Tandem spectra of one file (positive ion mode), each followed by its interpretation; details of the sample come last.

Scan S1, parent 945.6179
309.256:5[C23H33+] 462.322:15[C27H44NO5+] 463.325:13[C24H47O8+] 482.291:5[C29H40NO5+] 484.303:100 485.307:30 486.312:5 945.616:8[C54H86N2NaO10+ precursor]
Interpretation: Ion C54H86N2NaO10+, likely [2M+Na]+ of C27H43NO5; structure open. Another ion of the same compound would help confirm this. Observed at 281 s.

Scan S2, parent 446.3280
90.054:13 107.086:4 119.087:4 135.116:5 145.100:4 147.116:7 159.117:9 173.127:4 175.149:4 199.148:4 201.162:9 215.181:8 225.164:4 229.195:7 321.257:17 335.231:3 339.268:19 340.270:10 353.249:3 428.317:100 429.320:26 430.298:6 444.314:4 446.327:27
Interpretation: Composition C27H44NO4+; not identified further. A better scan would help confirm this. Observed at 279 s.

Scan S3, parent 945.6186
309.257:4 310.261:4 462.323:22[C30H42N2O2+•] 463.325:15[C24H47O8+] 484.304:100[C29H42NO5+] 485.308:28 486.310:6 945.619:8[C54H86N2NaO10+ precursor]
Interpretation: Ion C54H86N2NaO10+, likely [2M+Na]+ of C27H43NO5; structure open. Class: Steroids and steroid derivatives. Another ion of the same compound would help confirm this. Observed at 280 s.

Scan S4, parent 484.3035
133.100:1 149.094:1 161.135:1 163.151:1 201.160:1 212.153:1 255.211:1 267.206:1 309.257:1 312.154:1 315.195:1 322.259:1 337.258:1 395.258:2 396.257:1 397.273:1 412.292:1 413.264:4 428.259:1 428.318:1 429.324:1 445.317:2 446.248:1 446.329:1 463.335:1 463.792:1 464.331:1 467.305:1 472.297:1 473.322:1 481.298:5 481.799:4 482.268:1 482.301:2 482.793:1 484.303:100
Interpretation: Best ion formula, uncertain: C27H43NNaO5+. Another ion of the same compound would help confirm this. Observed at 280 s.

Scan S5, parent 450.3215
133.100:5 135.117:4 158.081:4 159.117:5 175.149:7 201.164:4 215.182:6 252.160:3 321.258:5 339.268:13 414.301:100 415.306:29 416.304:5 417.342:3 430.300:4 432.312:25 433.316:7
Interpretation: Composition C26H44NO5+; not identified further. Observed at 285 s.

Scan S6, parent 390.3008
119.083:2 121.100:5[C9H13+] 131.084:3 143.085:2[C11H11+] 145.101:13[C11H13+] 147.120:2 149.131:5[C11H17+] 159.118:3 161.133:4 171.120:2 173.136:3 183.119:2 185.134:2 193.122:2[C12H17O2+ loss of C12H23NO] 199.146:8 201.165:5 209.132:3[C16H17+ loss of C8H23NO3] 213.166:4 215.180:3 227.178:3 229.159:2[C16H21O+ loss of C8H19NO2] 241.196:3 309.220:3[C22H29O+ loss of C2H11NO2] 309.258:45[C23H33+ loss of CH7NO3] 310.261:10 319.239:3 337.259:5 338.257:4 354.277:3 355.264:44[C24H35O2+ loss of H2O + NH3] 356.269:11 372.289:3[C24H38NO2+ loss of H2O] 373.271:31 374.275:7 388.282:3 390.300:100[C24H40NO3+ precursor]
Interpretation: Best ion formula, uncertain: C24H40NO3+. A better scan would help confirm this. Observed at 276 s.

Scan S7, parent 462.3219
90.055:2[C3H8NO2+] 119.085:2[C9H11+] 131.085:1[C10H11+] 133.100:1[C10H13+] 145.101:11[C11H13+] 146.104:2 147.116:2[C11H15+] 149.133:4[C11H17+] 159.116:3[C12H15+] 161.133:2[C12H17+] 171.116:1[C13H15+] 173.133:1[C13H17+] 185.133:2[C14H17+] 187.149:1[C14H19+] 199.148:6[C15H19+] 201.164:4 213.165:4 215.179:3[C16H23+] 227.144:1 227.180:3[C17H23+] 241.197:1 245.154:2[C16H21O2+] 309.258:31 310.261:8 319.244:3 327.268:2[C23H35O+ loss of C4H9NO4] 337.253:9[C24H33O+ loss of C3H11NO4] 338.257:2 355.263:23[C24H35O2+ loss of C3H9NO3] 356.267:6 373.274:11[C27H35N+•] 374.277:2 426.300:2[C27H40NO3+ loss of 2 H2O] 444.311:9[C27H42NO4+ loss of H2O] 445.315:3 462.322:100[C27H44NO5+ precursor]
Interpretation: Ion C27H44NO5+, likely [M+H]+ of C27H43NO5; structure open. Class: Steroids and steroid derivatives. Observed at 280 s.

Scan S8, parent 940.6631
309.258:19 310.262:4 337.254:6 355.264:14 356.269:4 373.274:6[C24H37O3+] 444.312:5 462.322:100[C27H44NO5+] 463.325:27 464.328:5 484.303:77[C26H44O8+•] 485.309:13 923.638:4 924.640:3
Interpretation: Ion C54H90N3O10+, likely [2M+NH4]+ of C27H43NO5; structure open. Class: Steroids and steroid derivatives. Another ion of the same compound would help confirm this. Observed at 280 s.

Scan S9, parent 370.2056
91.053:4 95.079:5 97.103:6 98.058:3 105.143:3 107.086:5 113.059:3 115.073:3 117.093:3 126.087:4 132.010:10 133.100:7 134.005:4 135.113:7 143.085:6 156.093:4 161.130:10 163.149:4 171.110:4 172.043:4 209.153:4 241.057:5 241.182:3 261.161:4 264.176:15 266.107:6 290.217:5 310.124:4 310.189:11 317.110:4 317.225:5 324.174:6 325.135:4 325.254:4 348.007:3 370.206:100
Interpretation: By mass alone: 143.085 C11H11+, 135.113 C5H15N2O2+, 113.059 C6H9O2+. No formula scored well. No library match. Observed at 283 s.

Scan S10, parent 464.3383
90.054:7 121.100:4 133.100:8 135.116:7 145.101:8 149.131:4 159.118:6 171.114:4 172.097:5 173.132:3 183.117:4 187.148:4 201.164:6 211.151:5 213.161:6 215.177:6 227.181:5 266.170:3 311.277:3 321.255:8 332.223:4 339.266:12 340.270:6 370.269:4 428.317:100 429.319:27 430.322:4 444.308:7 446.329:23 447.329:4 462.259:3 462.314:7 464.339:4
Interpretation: Best ion formula, uncertain: C27H46NO5+. Another ion of the same compound would help confirm this. Observed at 278 s.

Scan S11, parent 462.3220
90.055:3[C3H8NO2+] 119.085:1[C9H11+] 121.101:1[C9H13+] 133.101:1[C10H13+] 145.101:7[C11H13+] 147.116:3[C11H15+] 149.133:4[C11H17+] 157.101:2[C12H13+] 159.117:2[C12H15+] 161.132:2[C12H17+] 171.117:2[C13H15+] 173.132:1[C13H17+] 185.131:1[C14H17+] 199.147:4[C15H19+] 201.164:3[C15H21+] 213.163:3[C16H21+] 215.180:3[C16H23+] 227.179:2[C17H23+] 245.154:1[C16H21O2+] 255.174:1[C18H23O+] 309.258:25[C23H33+ loss of C4H11NO5] 310.262:6 319.241:2[C24H31+ loss of C3H13NO5] 327.269:1 337.253:8 338.257:2 339.267:1[C24H35O+ loss of C3H9NO4] 355.264:20 356.267:5 373.274:11[C24H37O3+ loss of C3H7NO2] 374.278:2 426.299:3[C27H40NO3+ loss of 2 H2O] 428.317:4 444.310:9[C27H42NO4+ loss of H2O] 445.315:3 462.322:100[C27H44NO5+ precursor]
Interpretation: Ion C27H44NO5+, likely [M+H]+ of C27H43NO5; structure open. Class: Steroids and steroid derivatives. A better scan would help confirm this. Observed at 279 s.

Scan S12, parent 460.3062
90.054:4[C3H8NO2+] 133.101:4[C10H13+] 145.101:22[C11H13+] 147.116:15[C11H15+] 149.134:8 157.100:4[C12H13+] 159.116:5[C12H15+] 161.132:6[C12H17+] 171.116:4[C13H15+] 173.132:5[C13H17+] 185.134:4 187.148:4[C14H19+] 197.131:4[C15H17+] 199.149:14[C15H19+] 201.164:7[C15H21+] 211.149:4 213.164:8 215.180:5[C16H23+] 245.153:5[C16H21O2+] 309.257:46[C23H33+ loss of C4H9NO5] 310.262:9 319.243:4 325.254:22 326.258:5 327.268:5[C23H35O+ loss of C4H7NO4] 335.239:4 337.253:14[C24H33O+ loss of C3H9NO4] 353.246:8[C24H33O2+ loss of C3H9NO3] 355.263:37[C24H35O2+ loss of C3H7NO3] 356.266:4 371.257:20[C24H35O3+ loss of C3H7NO2] 372.261:4 373.271:20 442.294:5[C27H40NO4+ loss of H2O] 444.312:14 460.304:100[C27H42NO5+ precursor]
Interpretation: Best ion formula, uncertain: C27H42NO5+. May be an in-source fragment. Observed at 282 s.

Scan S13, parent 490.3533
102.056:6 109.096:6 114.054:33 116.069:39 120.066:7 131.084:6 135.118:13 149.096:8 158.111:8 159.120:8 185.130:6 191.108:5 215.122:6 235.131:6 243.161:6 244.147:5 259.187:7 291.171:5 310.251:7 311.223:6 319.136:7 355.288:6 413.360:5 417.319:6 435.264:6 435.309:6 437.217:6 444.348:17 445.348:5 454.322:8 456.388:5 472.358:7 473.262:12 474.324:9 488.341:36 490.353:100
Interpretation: Best ion formula, uncertain: C29H48NO5+. Observed at 284 s.

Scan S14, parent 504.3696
84.082:7 88.038:6 103.122:4 109.099:6 112.086:6 117.070:7[C9H9+] 123.080:7[C8H11O+] 128.066:17 130.086:79[C6H12NO2+] 131.089:15 134.099:6 143.056:4 183.132:4 189.125:4 213.042:4 223.146:4 239.184:5 249.130:5 303.130:5 338.156:4 355.265:4 383.215:4 394.139:4 416.235:5 422.304:6[C28H40NO2+ loss of C2H10O3] 456.342:7 458.362:10[C29H48NO3+ loss of CH2O2] 467.326:4 483.298:4 487.314:5 488.322:7 501.280:4 501.351:6 502.285:6 502.354:39 504.367:100[C30H50NO5+ precursor]
Interpretation: Best ion formula, uncertain: C30H50NO5+. A better scan would help confirm this. Observed at 275 s.

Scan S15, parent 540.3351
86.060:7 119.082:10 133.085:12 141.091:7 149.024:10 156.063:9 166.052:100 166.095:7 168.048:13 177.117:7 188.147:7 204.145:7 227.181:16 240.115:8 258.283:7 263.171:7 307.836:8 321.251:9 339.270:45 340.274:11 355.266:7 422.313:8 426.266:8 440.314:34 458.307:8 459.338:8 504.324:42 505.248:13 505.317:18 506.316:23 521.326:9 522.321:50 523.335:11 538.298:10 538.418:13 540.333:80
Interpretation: Composition C29H50NO6S+; not identified further. Observed at 275 s.

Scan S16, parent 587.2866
81.068:2 120.082:3 133.087:3 183.099:2 190.133:2 197.108:3[C13H13N2+] 212.098:3 229.132:4[C14H17N2O+] 233.136:3 240.125:4 241.138:3[C8H21N2O6+] 267.760:2 271.148:3[C21H19+] 273.161:3 285.122:2[C16H17N2O3+] 297.121:4 299.139:56[C17H19N2O3+] 300.143:17 301.151:5[C12H21N4O5+] 311.128:2 345.194:2 346.187:3 383.184:2 391.192:2 402.157:2 405.211:2 441.219:2 454.245:3 510.242:2 567.201:2 584.283:3 584.343:3 584.389:3 585.288:7 585.383:5 587.286:100[C33H39N4O6+ precursor]
Interpretation: Ion C33H39N4O6+, likely [M+H]+ of C33H38N4O6; structure open. Class: Tetrapyrroles and derivatives. Observed at 278 s.
Chance of each structure for C33H38N4O6 [M+H]+: CC=C1C(=Cc2[nH]c(C=c3[nH]c(=CC4=NC(=O)C(CC)=C4C)c(C)c3CCC(=O)O)c(CCC(=O)O)c2C)N=C(O)C1C, p=14%; C=Cc1c(CC2=NC(=O)C(CCC(=O)O)=C2C)[nH]c(Cc2[nH]c(CC3=NC(=O)C(CCC(=O)O)=C3C)c(C)c2CC)c1C, p=8%; C=CC1=C(C)C(=Cc2[nH]c(Cc3[nH]c(C=C4NC(=O)C(C=C)=C4C)c(C)c3CCC(O)O)c(CCC(=O)O)c2C)NC1=O, p=4%; C=CC1=C(C)C(Cc2[nH]c(Cc3[nH]c(C=C4NC(=O)C(C)C4C=C)c(C)c3CCC(=O)O)c(CCC(=O)O)c2C)=NC1=O, p=4%; something else, p=70%

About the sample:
Source: Homo sapiens
Instrument: maXis
Study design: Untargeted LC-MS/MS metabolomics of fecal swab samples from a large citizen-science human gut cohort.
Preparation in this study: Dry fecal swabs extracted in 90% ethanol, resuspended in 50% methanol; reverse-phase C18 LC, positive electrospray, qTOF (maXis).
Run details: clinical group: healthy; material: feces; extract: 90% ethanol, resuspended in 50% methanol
Project: AmericanGut3K dataset
Keywords: Fecal
MassIVE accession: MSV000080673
